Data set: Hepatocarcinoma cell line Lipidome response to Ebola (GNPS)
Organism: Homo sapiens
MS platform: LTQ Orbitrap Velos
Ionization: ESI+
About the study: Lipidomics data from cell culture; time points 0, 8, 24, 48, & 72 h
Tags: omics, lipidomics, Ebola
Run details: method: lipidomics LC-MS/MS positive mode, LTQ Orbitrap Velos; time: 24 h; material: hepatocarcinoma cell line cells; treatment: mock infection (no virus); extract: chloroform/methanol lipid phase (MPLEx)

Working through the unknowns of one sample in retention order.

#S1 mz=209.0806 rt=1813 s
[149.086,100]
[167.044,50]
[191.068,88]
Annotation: Ion formula C11H13O4+; adduct and structure open. This scan alone may not settle the call. Much of the strong signal is not assigned to this ion.

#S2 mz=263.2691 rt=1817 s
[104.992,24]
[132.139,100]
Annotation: Ion formula probably C14H35N2O2+.

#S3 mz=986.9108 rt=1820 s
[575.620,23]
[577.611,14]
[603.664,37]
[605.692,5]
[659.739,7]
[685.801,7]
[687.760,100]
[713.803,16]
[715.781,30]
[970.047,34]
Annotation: Ion formula probably C63H120NO6+. This scan alone may not settle the call.

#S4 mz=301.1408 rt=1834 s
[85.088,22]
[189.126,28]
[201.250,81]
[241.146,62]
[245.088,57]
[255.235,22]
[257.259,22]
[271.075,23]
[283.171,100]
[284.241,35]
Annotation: Ion formula probably C16H22NaO4+. This scan alone may not settle the call.

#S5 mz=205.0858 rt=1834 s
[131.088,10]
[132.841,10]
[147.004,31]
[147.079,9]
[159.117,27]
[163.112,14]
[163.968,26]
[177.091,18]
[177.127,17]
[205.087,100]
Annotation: Precursor loses CO to 177.091. Ion formula probably C12H13O3+. This scan alone may not settle the call.

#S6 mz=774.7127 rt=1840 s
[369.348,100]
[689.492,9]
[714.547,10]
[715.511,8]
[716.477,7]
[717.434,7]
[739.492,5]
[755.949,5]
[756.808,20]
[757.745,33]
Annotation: Ion formula probably C53H92NO2+. This scan alone may not settle the call.

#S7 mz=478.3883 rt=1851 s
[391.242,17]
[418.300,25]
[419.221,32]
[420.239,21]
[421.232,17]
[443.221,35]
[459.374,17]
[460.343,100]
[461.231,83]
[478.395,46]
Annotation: Ion formula probably C29H52NO4+. This scan alone may not settle the call. Much of the strong signal is not assigned to this ion.

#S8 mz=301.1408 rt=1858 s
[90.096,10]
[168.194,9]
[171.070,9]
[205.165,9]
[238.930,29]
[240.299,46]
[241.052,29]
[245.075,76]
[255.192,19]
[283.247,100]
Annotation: Ion formula C16H22NaO4+; adduct and structure open. This ion alone may not settle the call.

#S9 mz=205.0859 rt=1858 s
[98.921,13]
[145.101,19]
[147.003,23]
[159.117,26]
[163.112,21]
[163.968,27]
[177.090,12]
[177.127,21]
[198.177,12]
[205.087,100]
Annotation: Precursor loses CO to 177.090. Ion formula probably C12H13O3+. This scan alone may not settle the call.

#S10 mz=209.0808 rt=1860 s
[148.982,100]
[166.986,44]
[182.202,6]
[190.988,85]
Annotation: Ion formula probably C11H13O4+. This scan alone may not settle the call. Much of the strong signal is not assigned to this ion.

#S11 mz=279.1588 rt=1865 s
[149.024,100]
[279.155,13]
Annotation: Ion C16H23O4+, likely [M+H]+ of C16H22O4; structure open.
Ranked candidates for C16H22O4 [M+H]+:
Diisobutyl phthalate, CC(C)COC(=O)c1ccccc1C(=O)OCC(C)C 27%
Dibutyl phthalate, CCCCOC(=O)c1ccccc1C(=O)OCCCC 9%
Octyl hydrogen phthalate, CCCCCCCCOC(=O)c1ccccc1C(=O)O 7%
other 57%

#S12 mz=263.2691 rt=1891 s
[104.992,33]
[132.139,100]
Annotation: Ion formula probably C14H35N2O2+.

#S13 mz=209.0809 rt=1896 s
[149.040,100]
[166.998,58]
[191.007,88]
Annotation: Ion formula probably C11H13O4+. This scan alone may not settle the call. Much of the strong signal is not assigned to this ion.

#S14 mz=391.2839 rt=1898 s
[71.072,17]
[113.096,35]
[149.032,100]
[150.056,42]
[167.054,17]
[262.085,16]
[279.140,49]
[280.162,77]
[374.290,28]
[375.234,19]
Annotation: Ion formula probably C24H39O4+. Much of the strong signal is not assigned to this ion.

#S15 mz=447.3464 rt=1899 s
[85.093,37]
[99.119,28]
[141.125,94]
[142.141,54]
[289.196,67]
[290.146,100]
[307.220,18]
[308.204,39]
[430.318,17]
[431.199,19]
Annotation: Ion formula probably C28H47O4+. This scan alone may not settle the call. Much of the strong signal is not assigned to this ion.

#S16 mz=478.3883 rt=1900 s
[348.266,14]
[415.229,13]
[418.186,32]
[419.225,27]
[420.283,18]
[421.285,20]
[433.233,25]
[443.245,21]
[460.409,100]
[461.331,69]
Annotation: Ion formula probably C29H52NO4+. Much of the strong signal is not assigned to this ion.

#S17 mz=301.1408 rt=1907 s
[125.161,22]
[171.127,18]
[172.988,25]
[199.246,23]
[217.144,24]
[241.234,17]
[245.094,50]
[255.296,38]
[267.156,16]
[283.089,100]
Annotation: Ion formula probably C16H22NaO4+. This scan alone may not settle the call.

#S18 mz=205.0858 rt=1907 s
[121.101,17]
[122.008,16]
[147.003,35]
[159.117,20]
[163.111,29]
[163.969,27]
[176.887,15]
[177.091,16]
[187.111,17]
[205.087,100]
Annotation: Precursor loses CO to 177.091. Ion formula probably C12H13O3+. This scan alone may not settle the call.

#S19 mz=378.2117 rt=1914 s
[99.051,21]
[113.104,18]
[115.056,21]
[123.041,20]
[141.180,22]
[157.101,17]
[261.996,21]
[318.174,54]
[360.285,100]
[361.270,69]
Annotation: Low-mass fragments fit 157.101 C12H13+.

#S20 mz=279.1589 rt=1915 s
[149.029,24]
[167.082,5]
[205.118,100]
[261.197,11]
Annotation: Ion formula probably C16H23O4+. Much of the strong signal is not assigned to this ion.

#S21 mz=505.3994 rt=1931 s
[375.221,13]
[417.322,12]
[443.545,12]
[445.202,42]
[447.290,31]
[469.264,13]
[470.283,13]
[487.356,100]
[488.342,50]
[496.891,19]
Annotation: Ion formula probably C30H53N2O4+. This scan alone may not settle the call. Much of the strong signal is not assigned to this ion.

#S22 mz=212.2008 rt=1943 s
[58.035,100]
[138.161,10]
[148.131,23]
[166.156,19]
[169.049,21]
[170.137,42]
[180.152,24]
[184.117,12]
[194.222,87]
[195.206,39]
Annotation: Ion formula probably C13H26NO+. This scan alone may not settle the call. Much of the strong signal is not assigned to this ion.

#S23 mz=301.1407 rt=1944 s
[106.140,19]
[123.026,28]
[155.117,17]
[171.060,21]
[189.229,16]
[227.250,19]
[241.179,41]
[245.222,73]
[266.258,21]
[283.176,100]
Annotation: Ion formula probably C16H22NaO4+. This scan alone may not settle the call.

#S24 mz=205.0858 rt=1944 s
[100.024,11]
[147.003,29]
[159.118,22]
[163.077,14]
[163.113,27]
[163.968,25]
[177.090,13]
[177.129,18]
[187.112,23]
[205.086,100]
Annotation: Precursor loses C2H2O to 163.077. Ion formula C12H13O3+; adduct and structure open. This scan alone may not settle the call.

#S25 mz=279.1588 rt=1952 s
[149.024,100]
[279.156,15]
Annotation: [M+H]+ of C16H22O4; a weak lead is Dibutyl phthalate, CCCCOC(=O)c1ccccc1C(=O)OCCCC or something close to it.
Ranked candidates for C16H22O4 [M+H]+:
Dibutyl phthalate, CCCCOC(=O)c1ccccc1C(=O)OCCCC 51%
Diisobutyl phthalate, CC(C)COC(=O)c1ccccc1C(=O)OCC(C)C 7%
MEHP, CCCCC(CC)COC(=O)c1ccccc1C(=O)O 5%
other 37%

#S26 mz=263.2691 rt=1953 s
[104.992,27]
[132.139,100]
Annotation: Ion formula probably C14H35N2O2+.

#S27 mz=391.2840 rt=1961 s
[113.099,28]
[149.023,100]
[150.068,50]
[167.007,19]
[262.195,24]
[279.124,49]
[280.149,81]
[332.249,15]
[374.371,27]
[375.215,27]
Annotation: Ion C24H39O4+, likely [M+H]+ of C24H38O4; structure open. Much of the strong signal is not assigned to this ion.

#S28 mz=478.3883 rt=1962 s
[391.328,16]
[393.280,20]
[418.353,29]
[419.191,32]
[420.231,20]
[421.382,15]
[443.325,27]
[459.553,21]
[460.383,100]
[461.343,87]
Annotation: Ion formula probably C29H52NO4+. Much of the strong signal is not assigned to this ion.

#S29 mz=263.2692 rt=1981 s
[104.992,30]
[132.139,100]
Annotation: Ion formula probably C14H35N2O2+.

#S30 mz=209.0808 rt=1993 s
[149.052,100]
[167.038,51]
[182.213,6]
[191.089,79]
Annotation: Ion formula probably C11H13O4+. This scan alone may not settle the call. Much of the strong signal is not assigned to this ion.
